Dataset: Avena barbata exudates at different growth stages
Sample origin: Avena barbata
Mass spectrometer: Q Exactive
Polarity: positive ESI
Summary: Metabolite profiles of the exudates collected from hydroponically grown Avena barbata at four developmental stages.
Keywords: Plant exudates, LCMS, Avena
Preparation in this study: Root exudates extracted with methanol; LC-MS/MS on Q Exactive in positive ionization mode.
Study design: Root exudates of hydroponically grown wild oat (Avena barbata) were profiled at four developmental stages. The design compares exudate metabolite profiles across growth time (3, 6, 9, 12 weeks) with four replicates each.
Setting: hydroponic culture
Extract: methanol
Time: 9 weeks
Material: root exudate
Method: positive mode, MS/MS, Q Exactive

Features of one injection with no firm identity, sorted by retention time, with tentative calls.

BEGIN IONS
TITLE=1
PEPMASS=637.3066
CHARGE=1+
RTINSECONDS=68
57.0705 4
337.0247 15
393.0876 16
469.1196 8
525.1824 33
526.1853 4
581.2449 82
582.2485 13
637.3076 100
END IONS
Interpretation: Fragments with one fitting formula: 57.0705 C4H9+.

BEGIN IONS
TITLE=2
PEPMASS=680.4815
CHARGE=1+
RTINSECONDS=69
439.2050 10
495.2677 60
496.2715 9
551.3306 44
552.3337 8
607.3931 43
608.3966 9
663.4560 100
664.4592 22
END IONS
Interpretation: No annotation.

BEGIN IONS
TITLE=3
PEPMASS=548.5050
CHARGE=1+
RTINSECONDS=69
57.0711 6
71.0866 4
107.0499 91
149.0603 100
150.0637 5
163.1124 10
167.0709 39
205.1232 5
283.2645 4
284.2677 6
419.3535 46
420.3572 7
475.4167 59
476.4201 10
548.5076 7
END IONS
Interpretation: Fragments with one fitting formula: 163.1124 C11H15O+, 107.0499 C7H7O+.

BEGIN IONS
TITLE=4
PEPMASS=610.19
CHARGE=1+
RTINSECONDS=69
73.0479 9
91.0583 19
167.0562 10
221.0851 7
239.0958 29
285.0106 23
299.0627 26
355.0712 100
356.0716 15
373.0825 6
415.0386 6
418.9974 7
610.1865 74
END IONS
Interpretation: Reads as siloxane background ion.

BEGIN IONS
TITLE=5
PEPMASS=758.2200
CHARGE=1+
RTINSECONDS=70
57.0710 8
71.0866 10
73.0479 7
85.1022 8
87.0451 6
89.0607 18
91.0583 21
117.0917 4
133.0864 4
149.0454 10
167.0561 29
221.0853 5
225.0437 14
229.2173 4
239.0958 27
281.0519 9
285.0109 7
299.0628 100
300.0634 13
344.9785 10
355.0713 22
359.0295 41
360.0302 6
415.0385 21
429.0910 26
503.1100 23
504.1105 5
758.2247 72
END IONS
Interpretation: Reads as siloxane background ion.

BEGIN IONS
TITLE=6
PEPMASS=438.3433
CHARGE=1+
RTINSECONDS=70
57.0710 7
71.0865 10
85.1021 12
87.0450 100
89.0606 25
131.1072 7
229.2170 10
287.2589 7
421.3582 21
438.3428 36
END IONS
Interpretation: Fragments with one fitting formula: 131.1072 C7H15O2+, 89.0606 C4H9O2+, 87.0450 C4H7O2+, 85.1021 C6H13+, 71.0865 C5H11+.

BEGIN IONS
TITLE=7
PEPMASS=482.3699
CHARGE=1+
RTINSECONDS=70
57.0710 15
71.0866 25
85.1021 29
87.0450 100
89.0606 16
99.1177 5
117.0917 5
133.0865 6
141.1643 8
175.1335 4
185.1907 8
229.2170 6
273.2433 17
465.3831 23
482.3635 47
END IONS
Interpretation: Fragments with one fitting formula: 141.1643 C10H21+, 133.0865 C6H13O3+, 89.0606 C4H9O2+, 87.0450 C4H7O2+, 85.1021 C6H13+, 71.0866 C5H11+.

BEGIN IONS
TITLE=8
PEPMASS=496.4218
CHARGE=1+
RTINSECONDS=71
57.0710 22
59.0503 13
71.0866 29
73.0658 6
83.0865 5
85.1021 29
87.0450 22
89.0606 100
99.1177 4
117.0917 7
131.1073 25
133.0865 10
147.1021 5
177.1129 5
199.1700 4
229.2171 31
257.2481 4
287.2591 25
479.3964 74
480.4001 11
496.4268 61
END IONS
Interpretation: Fragments with one fitting formula: 147.1021 C7H15O3+, 133.0865 C6H13O3+, 131.1073 C7H15O2+, 117.0917 C6H13O2+, 89.0606 C4H9O2+, 87.0450 C4H7O2+, 85.1021 C6H13+, 83.0865 C6H11+, 73.0658 C4H9O+, 71.0866 C5H11+.

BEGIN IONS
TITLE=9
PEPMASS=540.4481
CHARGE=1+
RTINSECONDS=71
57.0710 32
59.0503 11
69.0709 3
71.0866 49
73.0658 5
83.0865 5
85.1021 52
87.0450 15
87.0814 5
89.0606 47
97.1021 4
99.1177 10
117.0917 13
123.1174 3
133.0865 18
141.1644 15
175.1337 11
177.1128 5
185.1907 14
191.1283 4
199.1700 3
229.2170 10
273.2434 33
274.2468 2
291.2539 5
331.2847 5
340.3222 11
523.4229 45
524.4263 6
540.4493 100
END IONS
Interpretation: Fragments with one fitting formula: 141.1644 C10H21+, 133.0865 C6H13O3+, 123.1174 C9H15+, 117.0917 C6H13O2+, 99.1177 C7H15+, 97.1021 C7H13+, 89.0606 C4H9O2+, 87.0814 C5H11O+, 87.0450 C4H7O2+, 85.1021 C6H13+, 83.0865 C6H11+, 73.0658 C4H9O+, 71.0866 C5H11+, 69.0709 C5H9+.

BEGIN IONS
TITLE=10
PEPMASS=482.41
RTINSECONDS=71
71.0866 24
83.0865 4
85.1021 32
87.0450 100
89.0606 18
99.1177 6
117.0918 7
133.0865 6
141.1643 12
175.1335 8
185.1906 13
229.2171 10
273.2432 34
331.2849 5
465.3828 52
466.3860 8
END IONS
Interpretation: Fragments with one fitting formula: 141.1643 C10H21+, 133.0865 C6H13O3+, 117.0918 C6H13O2+, 99.1177 C7H15+, 89.0606 C4H9O2+, 87.0450 C4H7O2+, 85.1021 C6H13+, 71.0866 C5H11+.

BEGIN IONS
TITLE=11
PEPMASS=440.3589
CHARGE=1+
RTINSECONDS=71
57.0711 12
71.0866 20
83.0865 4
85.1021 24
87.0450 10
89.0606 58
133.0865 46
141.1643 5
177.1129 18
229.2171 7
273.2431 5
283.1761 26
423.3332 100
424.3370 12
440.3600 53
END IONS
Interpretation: Fragments with one fitting formula: 141.1643 C10H21+, 133.0865 C6H13O3+, 89.0606 C4H9O2+, 87.0450 C4H7O2+, 85.1021 C6H13+, 71.0866 C5H11+.

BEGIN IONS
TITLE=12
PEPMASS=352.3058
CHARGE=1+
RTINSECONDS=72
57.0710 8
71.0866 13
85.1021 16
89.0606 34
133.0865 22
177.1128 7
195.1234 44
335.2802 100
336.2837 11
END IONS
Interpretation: Fragments with one fitting formula: 133.0865 C6H13O3+, 89.0606 C4H9O2+, 85.1021 C6H13+, 71.0866 C5H11+.

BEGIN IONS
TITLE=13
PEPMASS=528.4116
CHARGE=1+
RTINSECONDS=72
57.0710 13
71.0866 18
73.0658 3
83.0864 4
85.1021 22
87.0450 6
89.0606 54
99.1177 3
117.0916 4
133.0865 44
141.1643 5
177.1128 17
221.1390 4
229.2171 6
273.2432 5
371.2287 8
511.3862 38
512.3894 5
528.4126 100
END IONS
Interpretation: Fragments with one fitting formula: 141.1643 C10H21+, 133.0865 C6H13O3+, 117.0916 C6H13O2+, 99.1177 C7H15+, 89.0606 C4H9O2+, 87.0450 C4H7O2+, 85.1021 C6H13+, 83.0864 C6H11+, 71.0866 C5H11+.

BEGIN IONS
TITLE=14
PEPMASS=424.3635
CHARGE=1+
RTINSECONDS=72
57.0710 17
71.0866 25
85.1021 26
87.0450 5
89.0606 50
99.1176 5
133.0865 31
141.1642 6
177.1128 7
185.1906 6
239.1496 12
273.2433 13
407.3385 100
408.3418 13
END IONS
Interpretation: Fragments with one fitting formula: 141.1642 C10H21+, 133.0865 C6H13O3+, 89.0606 C4H9O2+, 85.1021 C6H13+, 71.0866 C5H11+.

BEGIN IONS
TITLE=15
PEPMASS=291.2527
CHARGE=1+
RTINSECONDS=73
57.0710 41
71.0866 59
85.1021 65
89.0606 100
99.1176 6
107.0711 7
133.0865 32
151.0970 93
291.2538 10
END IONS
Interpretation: Fragments with one fitting formula: 133.0865 C6H13O3+, 107.0711 C4H11O3+, 99.1176 C7H15+, 89.0606 C4H9O2+, 85.1021 C6H13+, 71.0866 C5H11+.

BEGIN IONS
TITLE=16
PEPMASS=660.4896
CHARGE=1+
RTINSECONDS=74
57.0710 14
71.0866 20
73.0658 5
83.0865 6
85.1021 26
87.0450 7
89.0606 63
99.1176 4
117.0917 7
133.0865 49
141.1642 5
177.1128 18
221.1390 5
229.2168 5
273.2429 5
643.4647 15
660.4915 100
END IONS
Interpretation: Fragments with one fitting formula: 141.1642 C10H21+, 133.0865 C6H13O3+, 117.0917 C6H13O2+, 99.1176 C7H15+, 89.0606 C4H9O2+, 87.0450 C4H7O2+, 85.1021 C6H13+, 83.0865 C6H11+, 73.0658 C4H9O+, 71.0866 C5H11+.
